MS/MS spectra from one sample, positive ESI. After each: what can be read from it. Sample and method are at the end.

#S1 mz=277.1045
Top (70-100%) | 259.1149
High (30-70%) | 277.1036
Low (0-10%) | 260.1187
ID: Ion formula probably C10H22KO6+. Another ion of the same compound would help confirm this. Observed at 161 s.

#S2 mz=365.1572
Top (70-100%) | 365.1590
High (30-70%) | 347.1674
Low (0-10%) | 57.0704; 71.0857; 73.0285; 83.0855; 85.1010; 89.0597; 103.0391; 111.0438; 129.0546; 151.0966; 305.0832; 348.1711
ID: Composition C14H30KO8+; not identified further. Another ion of the same compound would help confirm this. Observed at 163 s.

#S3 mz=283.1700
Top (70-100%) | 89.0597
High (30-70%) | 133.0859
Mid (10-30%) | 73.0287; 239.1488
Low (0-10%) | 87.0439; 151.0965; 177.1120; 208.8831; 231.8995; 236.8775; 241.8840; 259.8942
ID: Unassigned. Observed at 164 s.

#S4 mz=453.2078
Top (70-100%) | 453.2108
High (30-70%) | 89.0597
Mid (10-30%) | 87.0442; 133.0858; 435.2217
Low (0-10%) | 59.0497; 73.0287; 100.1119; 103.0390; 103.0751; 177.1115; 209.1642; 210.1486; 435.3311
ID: Formula candidates: C18H33N2O11+, score 0.31. Observed at 165 s.

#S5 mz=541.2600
Top (70-100%) | 89.0597; 541.2634
High (30-70%) | 87.0441; 133.0858
Mid (10-30%) | 73.0287; 103.0388; 177.1122
Low (0-10%) | 59.0495; 71.0856; 73.0650; 80.0546; 85.1012; 101.0595; 131.0703
ID: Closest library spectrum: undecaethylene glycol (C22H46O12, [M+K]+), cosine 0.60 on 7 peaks; too weak to name it. Observed at 166 s.

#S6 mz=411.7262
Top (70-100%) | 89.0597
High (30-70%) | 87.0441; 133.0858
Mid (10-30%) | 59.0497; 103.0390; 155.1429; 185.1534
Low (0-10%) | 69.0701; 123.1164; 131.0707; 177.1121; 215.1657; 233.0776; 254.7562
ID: Unassigned. Observed at 166 s.

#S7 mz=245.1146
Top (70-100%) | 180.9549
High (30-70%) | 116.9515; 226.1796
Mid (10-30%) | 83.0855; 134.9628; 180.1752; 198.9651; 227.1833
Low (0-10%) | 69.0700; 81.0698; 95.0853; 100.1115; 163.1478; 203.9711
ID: Not annotated. Observed at 168 s.

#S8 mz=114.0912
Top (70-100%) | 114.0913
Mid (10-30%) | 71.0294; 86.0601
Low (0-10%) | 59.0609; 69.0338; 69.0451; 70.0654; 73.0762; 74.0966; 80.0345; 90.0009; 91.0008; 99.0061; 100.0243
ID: Composition C6H12NO+; not identified further. Observed at 170 s.

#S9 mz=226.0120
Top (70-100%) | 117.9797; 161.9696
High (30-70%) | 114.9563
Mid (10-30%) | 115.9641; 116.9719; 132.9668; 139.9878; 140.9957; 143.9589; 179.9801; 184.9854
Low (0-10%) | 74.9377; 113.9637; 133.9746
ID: Reads as inorganic or metal-containing ion. Confidence 0.80. Observed at 171 s.

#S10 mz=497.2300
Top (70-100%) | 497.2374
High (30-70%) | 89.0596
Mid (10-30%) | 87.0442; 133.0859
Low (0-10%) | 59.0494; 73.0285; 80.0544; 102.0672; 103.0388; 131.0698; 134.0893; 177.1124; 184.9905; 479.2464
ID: No annotation. Observed at 171 s.

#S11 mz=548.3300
Top (70-100%) | 73.0286 [C3H5O2+]; 89.0597 [C4H9O2+]
High (30-70%) | 133.0859 [C6H13O3+]
Mid (10-30%) | 87.0442 [C4H7O2+]; 177.1124 [C8H17O4+]
Low (0-10%) | 59.0495; 73.0650 [C4H9O+]; 80.0545; 99.0438; 117.0914; 155.0995; 205.1073; 298.8289; 319.3048
ID: Likely formula C23H46O13 ([M+NH4]+, ion C23H50NO13+). Likely class: Carboxylic acids and derivatives. Confidence 0.87. Observed at 172 s.
Candidates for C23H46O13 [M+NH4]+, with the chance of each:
O=COCCOCCOCCOCCOCCOCCOCCOCCOCCOCCOCCO (in silico): 0.20
something else: 0.80

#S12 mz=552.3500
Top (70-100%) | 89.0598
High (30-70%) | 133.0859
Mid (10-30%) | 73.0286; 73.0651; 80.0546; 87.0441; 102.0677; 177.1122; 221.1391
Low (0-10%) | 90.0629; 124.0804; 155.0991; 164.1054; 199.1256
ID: No confident match or formula. Observed at 174 s.

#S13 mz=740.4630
Top (70-100%) | 89.0598 [C4H9O2+]
High (30-70%) | 133.0859 [C6H13O3+]
Mid (10-30%) | 87.0443 [C4H7O2+]; 177.1121 [C8H17O4+]
Low (0-10%) | 59.0496; 73.0288 [C3H5O2+]; 73.0649; 74.9333; 131.0699; 271.8375; 484.3897; 509.4141; 676.8690
ID: [M+NH4]+ of C32H66O17, probably HO-PEG16-OH, OCCOCCOCCOCCOCCOCCOCCOCCOCCOCCOCCOCCOCCOCCOCCOCCO. Likely class: Organooxygen compounds. Confidence 0.83. Observed at 179 s.
Candidates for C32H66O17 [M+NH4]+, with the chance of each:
HO-PEG16-OH, OCCOCCOCCOCCOCCOCCOCCOCCOCCOCCOCCOCCOCCOCCOCCOCCO: 0.83
something else: 0.17

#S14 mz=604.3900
Top (70-100%) | 177.1273 [C12H17O+]
High (30-70%) | 87.0441 [C4H7O2+]; 207.1016 [C12H15O3+]; 263.1638 [C16H23O3+]
Mid (10-30%) | 89.0597 [C4H9O2+]; 121.0649 [C8H9O+]; 163.0753 [C10H11O2+]
Low (0-10%) | 73.0287 [C3H5O2+]; 133.0861 [C6H13O3+]; 178.1302; 208.1047; 219.1383 [C14H19O2+]; 264.1674
ID: Ion formula probably C27H58NO13+. The call may need more than this one scan. Confidence 0.50. Observed at 182 s.
Candidates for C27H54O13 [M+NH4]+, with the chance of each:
C=CCOCCOCCOCCOCCOCCOCCOCCOCCOCCOCCOCCOCCO: 0.25
something else: 0.75

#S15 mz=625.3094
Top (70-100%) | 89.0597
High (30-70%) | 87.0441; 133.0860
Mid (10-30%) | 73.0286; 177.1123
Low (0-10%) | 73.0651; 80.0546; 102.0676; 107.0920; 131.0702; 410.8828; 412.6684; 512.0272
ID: Not annotated. Observed at 183 s.

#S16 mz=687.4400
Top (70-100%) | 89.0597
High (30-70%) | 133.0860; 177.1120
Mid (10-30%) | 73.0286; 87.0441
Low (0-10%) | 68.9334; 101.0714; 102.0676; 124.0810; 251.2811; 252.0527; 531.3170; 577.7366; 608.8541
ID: No annotation. Observed at 186 s.

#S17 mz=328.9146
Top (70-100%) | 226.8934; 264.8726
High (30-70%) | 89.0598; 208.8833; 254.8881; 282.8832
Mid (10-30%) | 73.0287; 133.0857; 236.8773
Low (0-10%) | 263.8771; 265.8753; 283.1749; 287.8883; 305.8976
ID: Reads as inorganic or metal-containing ion. Confidence 0.80. Observed at 187 s.

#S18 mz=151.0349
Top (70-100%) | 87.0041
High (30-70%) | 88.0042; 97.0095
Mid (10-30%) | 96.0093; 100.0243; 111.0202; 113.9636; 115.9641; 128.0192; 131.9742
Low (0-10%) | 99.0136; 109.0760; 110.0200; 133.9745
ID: Reads as magnesium adduct ion (MgC5H7N2O2+). Confidence 0.64. Observed at 194 s.

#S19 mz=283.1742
Top (70-100%) | 89.0597 [C4H9O2+]
High (30-70%) | 133.0862 [C6H13O3+]
Mid (10-30%) | 73.0287 [C3H5O2+]; 239.1481 [C10H23O6+]
Low (0-10%) | 62.0406; 115.8485; 138.0046; 146.0226; 165.1473; 177.1116 [C8H17O4+]; 231.8998
ID: [M+H]+ of C12H26O7, probably Hexaethylene glycol, OCCOCCOCCOCCOCCOCCO. Likely class: Organooxygen compounds. Confidence 0.86. Observed at 197 s.
Candidates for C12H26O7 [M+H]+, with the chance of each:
Hexaethylene glycol, OCCOCCOCCOCCOCCOCCO: 0.86
something else: 0.14

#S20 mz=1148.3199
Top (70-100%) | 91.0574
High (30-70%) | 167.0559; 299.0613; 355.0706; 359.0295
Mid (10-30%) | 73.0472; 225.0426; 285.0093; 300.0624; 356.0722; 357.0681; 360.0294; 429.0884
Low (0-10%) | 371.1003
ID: Reads as siloxane background ion. Confidence 0.95. Observed at 206 s.

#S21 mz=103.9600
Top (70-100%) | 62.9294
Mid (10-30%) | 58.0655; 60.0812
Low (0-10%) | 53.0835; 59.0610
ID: Unassigned. Observed at 207 s.

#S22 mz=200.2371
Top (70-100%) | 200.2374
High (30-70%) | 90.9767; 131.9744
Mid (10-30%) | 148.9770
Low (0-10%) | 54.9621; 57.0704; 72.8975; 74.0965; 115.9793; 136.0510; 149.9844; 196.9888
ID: Ion formula probably C13H30N+. Observed at 209 s.

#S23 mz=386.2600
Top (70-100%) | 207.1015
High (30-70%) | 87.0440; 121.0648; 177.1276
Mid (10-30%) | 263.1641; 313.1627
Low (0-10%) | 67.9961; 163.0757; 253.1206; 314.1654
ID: Unassigned. Observed at 210 s.

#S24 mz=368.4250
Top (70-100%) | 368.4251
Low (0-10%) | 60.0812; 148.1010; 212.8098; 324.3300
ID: Ion formula probably C25H54N+. Observed at 216 s.

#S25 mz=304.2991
Top (70-100%) | 304.2992 [C21H38N+ precursor]
Mid (10-30%) | 80.0497 [C5H6N+]
Low (0-10%) | 57.0703 [C4H9+]; 70.0537; 71.0858 [C5H11+]; 85.1013; 90.9767; 91.0542 [C7H7+]; 212.2372
ID: [M]+ of C21H38N; probably Cetylpyridinium, CCCCCCCCCCCCCCCC[n+]1ccccc1 or a near isomer. Likely class: Pyridines and derivatives. Confidence 0.85. Observed at 220 s.
Candidates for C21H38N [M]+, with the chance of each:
Cetylpyridinium, CCCCCCCCCCCCCCCC[n+]1ccccc1: 0.47
something else: 0.53

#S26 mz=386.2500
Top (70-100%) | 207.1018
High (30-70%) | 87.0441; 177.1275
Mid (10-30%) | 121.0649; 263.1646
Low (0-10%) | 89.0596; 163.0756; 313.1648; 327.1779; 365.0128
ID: Unassigned. Observed at 226 s.

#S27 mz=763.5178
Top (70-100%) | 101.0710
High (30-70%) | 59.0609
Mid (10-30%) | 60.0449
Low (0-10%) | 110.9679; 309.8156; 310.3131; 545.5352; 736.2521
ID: No annotation. Observed at 226 s.

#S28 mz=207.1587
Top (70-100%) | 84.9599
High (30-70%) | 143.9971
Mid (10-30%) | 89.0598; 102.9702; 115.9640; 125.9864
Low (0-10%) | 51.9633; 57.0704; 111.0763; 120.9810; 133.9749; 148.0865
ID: Ion formula probably C10H23O4+. The call may need more than this one scan. Much of the strong signal is not assigned to this ion. Observed at 227 s.

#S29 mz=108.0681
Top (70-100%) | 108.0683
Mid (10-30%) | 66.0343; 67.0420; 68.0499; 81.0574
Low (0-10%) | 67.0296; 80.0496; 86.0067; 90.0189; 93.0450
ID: Losses from the precursor: HCN to 81.0574. Observed at 230 s.

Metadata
Acquired on: Q Exactive
This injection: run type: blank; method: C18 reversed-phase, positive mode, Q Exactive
Project: SEED - - part 1 Jan 2018
Keywords: SEED, Human
Accession: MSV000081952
